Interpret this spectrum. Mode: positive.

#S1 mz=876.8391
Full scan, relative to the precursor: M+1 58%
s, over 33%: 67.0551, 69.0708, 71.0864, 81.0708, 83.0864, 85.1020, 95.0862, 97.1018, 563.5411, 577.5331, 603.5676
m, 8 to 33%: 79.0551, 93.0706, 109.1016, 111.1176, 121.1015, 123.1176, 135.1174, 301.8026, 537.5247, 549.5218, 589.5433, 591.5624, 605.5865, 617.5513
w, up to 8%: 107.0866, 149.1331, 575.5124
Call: The ion is C56H110NO5+. This scan alone may not settle the call. RT 11.7 min. Energy setting: 40.
Peak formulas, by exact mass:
  67.0551 C5H7+
  69.0708 C5H9+
  71.0864 C5H11+
  79.0551 C6H7+
  81.0708 C6H9+
  83.0864 C6H11+
  85.1020 C6H13+
  93.0706 C7H9+
  95.0862 C7H11+
  97.1018 C7H13+
  107.0866 C8H11+
  109.1016 C8H13+
  111.1176 C8H15+
  121.1015 C9H13+
  123.1176 C9H15+
  135.1174 C10H15+
  149.1331 C11H17+
  563.5411 C37H71O3+

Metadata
Species: Homo sapiens
Acquired on: Thermo Q Exactive HF hybrid Orbitrap
Sample: time: 4 days; material: A549 cells; treatment: mock infection (DMEM only); strain: A549
Study: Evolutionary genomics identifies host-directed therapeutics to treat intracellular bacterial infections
